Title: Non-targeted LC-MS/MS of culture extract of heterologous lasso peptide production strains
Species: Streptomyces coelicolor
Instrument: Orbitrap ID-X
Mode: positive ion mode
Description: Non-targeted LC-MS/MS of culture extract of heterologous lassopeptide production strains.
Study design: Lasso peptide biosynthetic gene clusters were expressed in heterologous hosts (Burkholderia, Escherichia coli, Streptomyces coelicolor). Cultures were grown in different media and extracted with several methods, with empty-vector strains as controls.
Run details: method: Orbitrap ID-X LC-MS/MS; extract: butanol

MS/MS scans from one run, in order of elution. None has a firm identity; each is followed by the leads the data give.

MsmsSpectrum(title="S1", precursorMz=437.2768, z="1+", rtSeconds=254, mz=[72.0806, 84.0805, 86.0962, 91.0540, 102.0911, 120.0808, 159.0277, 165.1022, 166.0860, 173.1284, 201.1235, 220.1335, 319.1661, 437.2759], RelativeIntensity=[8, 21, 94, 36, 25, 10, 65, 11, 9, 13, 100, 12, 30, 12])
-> Tentative composition C22H37N4O5+. Confidence 0.84.
Assigned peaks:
  72.0806 = C4H10N+
  84.0805 = C5H10N+
  86.0962 = C5H12N+
  91.0540 = C7H7+
  102.0911 = C5H12NO+
  120.0808 = C8H10N+
  159.0277 = C4H5N3O4+•
  165.1022 = C9H13N2O+
  166.0860 = C9H12NO2+
  173.1284 = C8H17N2O2+
  201.1235 = C9H17N2O3+
  220.1335 = C13H18NO2+
  319.1661 = C17H23N2O4+
  437.2759 = C22H37N4O5+ (precursor)

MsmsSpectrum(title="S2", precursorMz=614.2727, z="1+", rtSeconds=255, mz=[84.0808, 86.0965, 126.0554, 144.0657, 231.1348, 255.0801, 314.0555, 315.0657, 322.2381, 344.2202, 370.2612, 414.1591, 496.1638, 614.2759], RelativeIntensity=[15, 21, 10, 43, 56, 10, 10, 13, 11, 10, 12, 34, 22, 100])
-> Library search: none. Formula: undetermined. Small ions: 144.0657 C6H10NO3+, 126.0554 C6H8NO2+, 86.0965 C5H12N+, 84.0808 C5H10N+. Possible markers: 86.0965 (leucine or isoleucine immonium), 84.0808 (lysine or pipecolate immonium).

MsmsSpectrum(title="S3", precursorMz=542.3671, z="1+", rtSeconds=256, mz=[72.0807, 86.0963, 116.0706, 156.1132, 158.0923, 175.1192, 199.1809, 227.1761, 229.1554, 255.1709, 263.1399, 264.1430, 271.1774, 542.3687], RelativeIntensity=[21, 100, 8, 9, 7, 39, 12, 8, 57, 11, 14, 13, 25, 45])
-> Tentative composition C25H48N7O6+. Confidence 0.63.
Assigned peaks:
  72.0807 = C4H10N+
  86.0963 = C5H12N+
  116.0706 = C5H10NO2+
  156.1132 = C7H14N3O+
  158.0923 = C6H12N3O2+
  175.1192 = C6H15N4O2+
  199.1809 = C11H23N2O+
  227.1761 = C12H23N2O2+
  229.1554 = C11H21N2O3+
  255.1709 = C13H23N2O3+
  263.1399 = C14H19N2O3+
  271.1774 = C12H23N4O3+
  542.3687 = C25H48N7O6+ (precursor)

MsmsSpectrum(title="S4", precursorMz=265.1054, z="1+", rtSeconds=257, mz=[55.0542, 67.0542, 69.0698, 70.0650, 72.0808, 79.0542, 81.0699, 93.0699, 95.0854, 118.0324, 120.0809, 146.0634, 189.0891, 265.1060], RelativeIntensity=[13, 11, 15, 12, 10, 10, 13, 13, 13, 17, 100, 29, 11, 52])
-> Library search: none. Formula: undetermined. Small ions: 120.0809 C8H10N+, 95.0854 C7H11+, 93.0699 C7H9+, 81.0699 C6H9+, 79.0542 C6H7+, 72.0808 C4H10N+, 70.0650 C4H8N+, 69.0698 C5H9+, 67.0542 C5H7+, 55.0542 C4H7+. Possible markers: 120.0809 (phenylalanine immonium).

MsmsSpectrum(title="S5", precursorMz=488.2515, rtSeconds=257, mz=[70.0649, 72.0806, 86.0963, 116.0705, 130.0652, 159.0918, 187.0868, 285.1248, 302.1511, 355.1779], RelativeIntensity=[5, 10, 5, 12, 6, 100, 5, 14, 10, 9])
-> C24H34N5O6+; most likely C24H33N5O6 as [M+H]+. No structure assigned. Confidence 0.85.
Assigned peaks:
  70.0649 = C4H8N+
  72.0806 = C4H10N+
  86.0963 = C5H12N+
  116.0705 = C5H10NO2+
  130.0652 = C9H8N+
  159.0918 = C10H11N2+
  187.0868 = C11H11N2O+
  285.1248 = C16H17N2O3+

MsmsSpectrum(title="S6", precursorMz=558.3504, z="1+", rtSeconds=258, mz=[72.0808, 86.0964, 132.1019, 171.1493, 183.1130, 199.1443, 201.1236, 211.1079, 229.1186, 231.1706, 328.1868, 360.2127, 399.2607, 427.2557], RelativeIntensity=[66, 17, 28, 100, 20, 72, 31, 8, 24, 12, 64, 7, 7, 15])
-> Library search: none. Ranked ion formulas (unconfirmed): C26H48N5O8+ 0.12. Small ions: 171.1493 C9H19N2O+, 132.1019 C6H14NO2+, 86.0964 C5H12N+, 72.0808 C4H10N+. Possible markers: 86.0964 (leucine or isoleucine immonium).

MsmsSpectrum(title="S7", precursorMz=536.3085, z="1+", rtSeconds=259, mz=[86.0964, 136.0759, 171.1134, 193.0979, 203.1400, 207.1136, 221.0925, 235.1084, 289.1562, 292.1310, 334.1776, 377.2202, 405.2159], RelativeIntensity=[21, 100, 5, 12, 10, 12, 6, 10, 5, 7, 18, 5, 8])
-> Tentative composition C26H42N5O7+. Likely class: Polypeptides. Confidence 0.60.
Assigned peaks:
  86.0964 = C5H12N+
  136.0759 = C8H10NO+
  171.1134 = C8H15N2O2+
  193.0979 = C10H13N2O2+
  203.1400 = C9H19N2O3+
  207.1136 = C11H15N2O2+
  221.0925 = C11H13N2O3+
  235.1084 = C12H15N2O3+

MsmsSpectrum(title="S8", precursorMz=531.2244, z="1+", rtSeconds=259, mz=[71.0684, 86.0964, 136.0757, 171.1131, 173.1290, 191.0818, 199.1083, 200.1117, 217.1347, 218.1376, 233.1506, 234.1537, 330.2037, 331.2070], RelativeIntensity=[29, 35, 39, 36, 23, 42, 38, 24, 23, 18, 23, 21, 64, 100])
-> Tentative composition C29H31N4O6+. Confidence 0.58.
Assigned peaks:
  86.0964 = C5H12N+
  136.0757 = C8H10NO+
  171.1131 = C8H15N2O2+
  173.1290 = C8H17N2O2+
  191.0818 = C10H11N2O2+
  199.1083 = C9H15N2O3+
  233.1506 = C10H21N2O4+
  331.2070 = C24H27O+

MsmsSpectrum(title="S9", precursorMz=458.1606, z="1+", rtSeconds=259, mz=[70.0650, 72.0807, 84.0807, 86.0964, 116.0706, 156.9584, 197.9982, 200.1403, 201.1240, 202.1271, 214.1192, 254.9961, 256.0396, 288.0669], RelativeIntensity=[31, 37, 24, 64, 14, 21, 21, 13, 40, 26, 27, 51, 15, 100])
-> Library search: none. Formula: undetermined. Small ions: 116.0706 C5H10NO2+, 86.0964 C5H12N+, 84.0807 C5H10N+, 72.0807 C4H10N+, 70.0650 C4H8N+. Possible markers: 86.0964 (leucine or isoleucine immonium), 84.0807 (lysine or pipecolate immonium), 70.0650 (proline immonium).

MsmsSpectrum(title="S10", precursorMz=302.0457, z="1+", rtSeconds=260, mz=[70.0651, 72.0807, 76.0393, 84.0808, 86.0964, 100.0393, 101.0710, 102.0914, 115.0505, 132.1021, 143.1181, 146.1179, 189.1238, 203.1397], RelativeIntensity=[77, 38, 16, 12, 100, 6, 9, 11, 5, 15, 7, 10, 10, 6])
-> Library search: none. Formula: undetermined. Small ions: 115.0505 C4H7N2O2+, 101.0710 C4H9N2O+, 100.0393 C4H6NO2+, 86.0964 C5H12N+, 84.0808 C5H10N+, 76.0393 C2H6NO2+, 72.0807 C4H10N+, 70.0651 C4H8N+. Possible markers: 86.0964 (leucine or isoleucine immonium), 70.0651 (proline immonium).

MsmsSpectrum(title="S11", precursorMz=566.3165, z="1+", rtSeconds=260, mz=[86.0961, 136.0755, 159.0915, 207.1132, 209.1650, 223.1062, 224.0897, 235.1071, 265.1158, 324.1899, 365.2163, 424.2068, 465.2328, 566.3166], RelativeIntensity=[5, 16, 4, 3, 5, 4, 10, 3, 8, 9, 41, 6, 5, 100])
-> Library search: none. Formula: undetermined. Small ions: 159.0915 C10H11N2+, 136.0755 C8H10NO+, 86.0961 C5H12N+. Possible markers: 136.0755 (tyrosine immonium).

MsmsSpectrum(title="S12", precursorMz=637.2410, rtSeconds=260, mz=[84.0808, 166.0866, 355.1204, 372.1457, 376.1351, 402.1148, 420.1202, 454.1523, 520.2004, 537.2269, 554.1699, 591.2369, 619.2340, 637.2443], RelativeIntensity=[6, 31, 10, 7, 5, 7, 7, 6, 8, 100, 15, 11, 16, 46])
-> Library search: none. Formula: undetermined. Small ions: 166.0866 C9H12NO2+, 84.0808 C5H10N+.

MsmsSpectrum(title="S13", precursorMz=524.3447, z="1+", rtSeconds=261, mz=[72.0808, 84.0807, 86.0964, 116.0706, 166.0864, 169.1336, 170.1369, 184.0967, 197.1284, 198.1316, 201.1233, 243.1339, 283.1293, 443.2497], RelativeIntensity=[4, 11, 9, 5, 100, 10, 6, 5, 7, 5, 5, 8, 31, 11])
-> C26H46N5O6+; most likely C26H45N5O6 as [M+H]+. No structure assigned. Confidence 0.81.
Assigned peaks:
  72.0808 = C4H10N+
  84.0807 = C5H10N+
  86.0964 = C5H12N+
  116.0706 = C5H10NO2+
  166.0864 = C9H12NO2+
  169.1336 = C9H17N2O+
  184.0967 = C9H14NO3+
  197.1284 = C10H17N2O2+
  201.1233 = C9H17N2O3+
  243.1339 = C11H19N2O4+
  283.1293 = C13H19N2O5+

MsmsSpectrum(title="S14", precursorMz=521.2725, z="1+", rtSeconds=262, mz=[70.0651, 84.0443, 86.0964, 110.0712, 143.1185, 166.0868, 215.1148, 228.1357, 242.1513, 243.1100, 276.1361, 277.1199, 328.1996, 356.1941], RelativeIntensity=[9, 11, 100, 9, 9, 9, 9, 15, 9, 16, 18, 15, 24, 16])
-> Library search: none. Ranked ion formulas (unconfirmed): C24H37N6O7+ 0.08. Small ions: 166.0868 C9H12NO2+, 143.1185 C7H15N2O+, 110.0712 C5H8N3+, 86.0964 C5H12N+, 84.0443 C4H6NO+, 70.0651 C4H8N+. Possible markers: 86.0964 (leucine or isoleucine immonium).

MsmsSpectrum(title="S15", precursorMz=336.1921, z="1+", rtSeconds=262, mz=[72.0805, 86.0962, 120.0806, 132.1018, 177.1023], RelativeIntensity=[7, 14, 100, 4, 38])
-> C17H26N3O4+; most likely C17H25N3O4 as [M+H]+. No structure assigned. Confidence 0.99.
Chance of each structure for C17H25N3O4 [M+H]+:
  20% Gly-Phe-Leu, CC(C)CC(NC(=O)C(Cc1ccccc1)NC(=O)CN)C(=O)O
  6% Gly-Phe-Ile, CCC(C)C(NC(=O)C(Cc1ccccc1)NC(=O)CN)C(=O)O
  3% Phe-Gly-Leu, CC(C)CC(NC(=O)CNC(=O)C(N)Cc1ccccc1)C(=O)O
  71% other
Assigned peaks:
  72.0805 = C4H10N+
  86.0962 = C5H12N+
  120.0806 = C8H10N+
  132.1018 = C6H14NO2+
  177.1023 = C10H13N2O+

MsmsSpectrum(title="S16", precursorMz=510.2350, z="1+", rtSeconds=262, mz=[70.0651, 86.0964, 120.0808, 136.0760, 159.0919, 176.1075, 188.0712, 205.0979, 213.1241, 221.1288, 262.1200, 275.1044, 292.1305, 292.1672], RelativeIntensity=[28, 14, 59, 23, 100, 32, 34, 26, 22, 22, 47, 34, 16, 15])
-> Tentative composition C26H32N5O6+. Likely class: Polypeptides. Confidence 0.63.
Assigned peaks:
  70.0651 = C4H8N+
  86.0964 = C5H12N+
  120.0808 = C8H10N+
  136.0760 = C8H10NO+
  159.0919 = C10H11N2+
  176.1075 = C11H14NO+
  188.0712 = C11H10NO2+
  205.0979 = C11H13N2O2+
  213.1241 = C10H17N2O3+
  221.1288 = C12H17N2O2+
  262.1200 = C15H18O4+•
  275.1044 = C17H13N3O+•

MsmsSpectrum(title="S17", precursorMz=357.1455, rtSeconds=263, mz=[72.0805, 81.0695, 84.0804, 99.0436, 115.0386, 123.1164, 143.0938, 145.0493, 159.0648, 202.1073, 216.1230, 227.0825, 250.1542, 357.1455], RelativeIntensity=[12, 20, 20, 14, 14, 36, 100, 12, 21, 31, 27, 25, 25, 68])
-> Tentative composition C19H21N2O5+. Confidence 0.51.
Assigned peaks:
  72.0805 = C4H10N+
  81.0695 = C6H9+
  84.0804 = C5H10N+
  99.0436 = C5H7O2+
  115.0386 = C5H7O3+
  123.1164 = C9H15+
  145.0493 = C6H9O4+
  159.0648 = C7H11O4+
  202.1073 = C9H16NO4+
  227.0825 = C13H11N2O2+
  357.1455 = C19H21N2O5+ (precursor)

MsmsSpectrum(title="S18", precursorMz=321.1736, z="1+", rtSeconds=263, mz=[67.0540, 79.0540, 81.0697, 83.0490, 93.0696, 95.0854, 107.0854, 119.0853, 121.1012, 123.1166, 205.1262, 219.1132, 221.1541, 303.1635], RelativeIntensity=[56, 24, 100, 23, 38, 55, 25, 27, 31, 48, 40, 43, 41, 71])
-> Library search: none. Ranked ion formulas (unconfirmed): C18H26ClN2O+ 0.52. The first would be C18H25ClN2O as [M+H]+. Under C18H26ClN2O+: fragment formulas: 303.1635 C18H24ClN2+, 123.1166 C9H15+, 121.1012 C9H13+, 119.0853 C9H11+, 107.0854 C8H11+, 95.0854 C7H11+, 93.0696 C7H9+, 83.0490 C5H7O+, 81.0697 C6H9+, 79.0540 C6H7+, 67.0540 C5H7+. Precursor loses H2O to 303.1635.

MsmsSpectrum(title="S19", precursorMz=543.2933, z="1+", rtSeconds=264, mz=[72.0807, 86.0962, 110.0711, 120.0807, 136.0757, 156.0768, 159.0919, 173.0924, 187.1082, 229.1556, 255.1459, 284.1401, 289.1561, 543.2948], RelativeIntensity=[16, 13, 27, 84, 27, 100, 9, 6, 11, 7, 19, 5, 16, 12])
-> Tentative composition C27H39N6O6+. Confidence 0.84.
Chance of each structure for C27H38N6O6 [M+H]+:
  11% CCC(C)C(NC=O)C(=O)NC(Cc1ccccc1)C(=O)NC(C(=O)NC(Cc1cnc[nH]1)C(=O)O)C(C)C (in silico)
  89% other
Assigned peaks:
  72.0807 = C4H10N+
  86.0962 = C5H12N+
  110.0711 = C5H8N3+
  120.0807 = C8H10N+
  136.0757 = C8H10NO+
  156.0768 = C6H10N3O2+
  159.0919 = C10H11N2+
  173.0924 = C7H13N2O3+
  187.1082 = C8H15N2O3+
  229.1556 = C11H21N2O3+
  255.1459 = C11H19N4O3+
  284.1401 = C16H18N3O2+
  289.1561 = C16H21N2O3+
  543.2948 = C27H39N6O6+ (precursor)

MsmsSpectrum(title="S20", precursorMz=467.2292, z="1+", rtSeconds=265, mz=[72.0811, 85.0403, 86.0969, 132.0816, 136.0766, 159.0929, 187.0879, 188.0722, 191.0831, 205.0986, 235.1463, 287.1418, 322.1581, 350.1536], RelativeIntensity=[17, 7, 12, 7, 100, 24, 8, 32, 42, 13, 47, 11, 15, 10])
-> Tentative composition C25H31N4O5+. Confidence 0.67.
Chance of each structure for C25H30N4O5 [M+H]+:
  14% CC(C)C(N)C(=O)NC(Cc1ccc(O)cc1)C(=O)NC(Cc1c[nH]c2ccccc12)C(=O)O
  13% CC(C)C(NC(=O)C(N)Cc1ccc(O)cc1)C(=O)NC(Cc1c[nH]c2ccccc12)C(=O)O
  13% Aspergillide E, CC(C)C(NC(=O)C(Cc1c[nH]c2ccccc12)NC(=O)C(N)Cc1ccc(O)cc1)C(=O)O
  5% CCCC(N)C(=O)NC(Cc1ccc(O)cc1)C(=O)NC(Cc1c[nH]c2ccccc12)C(=O)O (in silico)
  4% CC(C)C(NC(=O)C(Cc1ccc(O)cc1)NC(=O)C(N)Cc1c[nH]c2ccccc12)C(=O)O
  51% other
Assigned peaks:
  72.0811 = C4H10N+
  85.0403 = C3H5N2O+
  86.0969 = C5H12N+
  132.0816 = C9H10N+
  136.0766 = C8H10NO+
  287.1418 = C19H17N3+•
  322.1581 = C24H20N+
  350.1536 = C23H18N4+•

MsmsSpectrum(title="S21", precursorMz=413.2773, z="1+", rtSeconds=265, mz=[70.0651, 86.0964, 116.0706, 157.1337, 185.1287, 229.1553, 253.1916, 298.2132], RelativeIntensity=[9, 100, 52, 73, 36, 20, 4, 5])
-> [M+H]+ of C20H36N4O5; a weak lead is CCC(C)C(N)C(=O)NC(CC(C)C)C(=O)NC(C)C(=O)N1CCCC1C(=O)O or something close to it. Likely class: Polypeptides. Confidence 0.52.
Assigned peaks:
  70.0651 = C4H8N+
  86.0964 = C5H12N+
  116.0706 = C5H10NO2+
  157.1337 = C8H17N2O+
  185.1287 = C9H17N2O2+
  229.1553 = C11H21N2O3+
  253.1916 = C14H25N2O2+
  298.2132 = C15H28N3O3+

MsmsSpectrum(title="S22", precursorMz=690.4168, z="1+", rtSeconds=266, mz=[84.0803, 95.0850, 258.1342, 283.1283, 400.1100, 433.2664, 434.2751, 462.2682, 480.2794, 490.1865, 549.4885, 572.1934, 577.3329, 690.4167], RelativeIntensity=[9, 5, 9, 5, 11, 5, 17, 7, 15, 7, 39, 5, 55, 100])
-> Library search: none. Formula: undetermined. Small ions: 95.0850 C7H11+, 84.0803 C5H10N+. Possible markers: 84.0803 (lysine or pipecolate immonium).

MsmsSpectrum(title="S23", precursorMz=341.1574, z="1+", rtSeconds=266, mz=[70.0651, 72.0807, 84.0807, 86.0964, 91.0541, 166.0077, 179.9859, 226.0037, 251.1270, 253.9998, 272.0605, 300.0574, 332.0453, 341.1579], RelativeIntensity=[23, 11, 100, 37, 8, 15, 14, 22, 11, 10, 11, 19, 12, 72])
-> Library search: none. Formula: undetermined. Small ions: 91.0541 C7H7+, 86.0964 C5H12N+, 84.0807 C5H10N+, 72.0807 C4H10N+, 70.0651 C4H8N+. Possible markers: 86.0964 (leucine or isoleucine immonium), 84.0807 (lysine or pipecolate immonium), 70.0651 (proline immonium).

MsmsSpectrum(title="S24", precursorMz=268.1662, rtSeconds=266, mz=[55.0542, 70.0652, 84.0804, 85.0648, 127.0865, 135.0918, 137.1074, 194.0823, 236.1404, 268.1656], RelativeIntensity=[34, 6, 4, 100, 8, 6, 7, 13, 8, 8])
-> C13H22N3O3+; most likely C13H21N3O3 as [M+H]+. No structure assigned. Confidence 0.84.
Assigned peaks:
  55.0542 = C4H7+
  70.0652 = C4H8N+
  84.0804 = C5H10N+
  85.0648 = C5H9O+
  127.0865 = C6H11N2O+
  135.0918 = C8H11N2+
  137.1074 = C8H13N2+
  236.1404 = C12H18N3O2+
  268.1656 = C13H22N3O3+ (precursor)

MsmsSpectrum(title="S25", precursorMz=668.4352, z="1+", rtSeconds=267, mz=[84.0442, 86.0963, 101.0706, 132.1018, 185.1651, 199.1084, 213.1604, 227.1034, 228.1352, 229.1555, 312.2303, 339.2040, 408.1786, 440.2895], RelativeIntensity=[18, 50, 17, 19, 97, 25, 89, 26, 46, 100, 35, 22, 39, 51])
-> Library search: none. Formula: undetermined. Small ions: 132.1018 C6H14NO2+, 101.0706 C4H9N2O+, 86.0963 C5H12N+, 84.0442 C4H6NO+. Possible markers: 86.0963 (leucine or isoleucine immonium), 84.0442 (glutamate or glutamine fragment).

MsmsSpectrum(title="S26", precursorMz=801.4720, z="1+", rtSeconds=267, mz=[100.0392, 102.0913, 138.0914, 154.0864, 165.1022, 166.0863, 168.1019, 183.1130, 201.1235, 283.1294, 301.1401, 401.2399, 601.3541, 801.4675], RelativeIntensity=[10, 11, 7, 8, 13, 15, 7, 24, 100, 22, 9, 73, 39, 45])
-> Tentative composition C36H65N8O12+. Confidence 0.75.
Assigned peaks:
  100.0392 = C4H6NO2+
  102.0913 = C5H12NO+
  138.0914 = C8H12NO+
  154.0864 = C8H12NO2+
  165.1022 = C9H13N2O+
  166.0863 = C9H12NO2+
  168.1019 = C9H14NO2+
  183.1130 = C9H15N2O2+
  201.1235 = C9H17N2O3+
  801.4675 = C36H65N8O12+ (precursor)

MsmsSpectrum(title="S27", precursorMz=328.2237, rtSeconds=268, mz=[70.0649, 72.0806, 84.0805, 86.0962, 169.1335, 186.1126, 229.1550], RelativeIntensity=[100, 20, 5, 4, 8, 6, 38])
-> [M+H]+ of C16H29N3O4; a weak lead is Diprotin B, CC(C)CC(NC(=O)C1CCCN1C(=O)C(N)C(C)C)C(=O)O or something close to it. Confidence 0.52.
Chance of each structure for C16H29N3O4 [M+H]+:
  30% Diprotin B, CC(C)CC(NC(=O)C1CCCN1C(=O)C(N)C(C)C)C(=O)O
  11% CCC(C)C(NC(=O)C1CCCN1C(=O)C(N)C(C)C)C(=O)O
  59% other
Assigned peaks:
  70.0649 = C4H8N+
  72.0806 = C4H10N+
  84.0805 = C5H10N+
  86.0962 = C5H12N+
  169.1335 = C9H17N2O+
  186.1126 = C9H16NO3+
  229.1550 = C11H21N2O3+

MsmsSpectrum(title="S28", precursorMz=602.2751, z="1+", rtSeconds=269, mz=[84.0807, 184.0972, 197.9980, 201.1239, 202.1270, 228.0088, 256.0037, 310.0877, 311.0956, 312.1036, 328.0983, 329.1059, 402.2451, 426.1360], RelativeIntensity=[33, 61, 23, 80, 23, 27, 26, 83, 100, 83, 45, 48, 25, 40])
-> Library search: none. Formula: undetermined. Small ions: 84.0807 C5H10N+. Possible markers: 84.0807 (lysine or pipecolate immonium).

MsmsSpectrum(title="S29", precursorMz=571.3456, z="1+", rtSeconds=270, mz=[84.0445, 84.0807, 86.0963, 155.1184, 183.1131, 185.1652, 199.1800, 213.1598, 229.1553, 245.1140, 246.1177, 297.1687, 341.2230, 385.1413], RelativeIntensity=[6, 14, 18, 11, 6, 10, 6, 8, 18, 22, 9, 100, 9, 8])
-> Tentative composition C26H47N6O8+. A better scan would help confirm this. Confidence 0.83.
Assigned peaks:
  84.0445 = C4H6NO+
  84.0807 = C5H10N+
  86.0963 = C5H12N+
  155.1184 = C8H15N2O+
  183.1131 = C9H15N2O2+
  185.1652 = C10H21N2O+
  199.1800 = C11H23N2O+
  213.1598 = C11H21N2O2+
  229.1553 = C11H21N2O3+
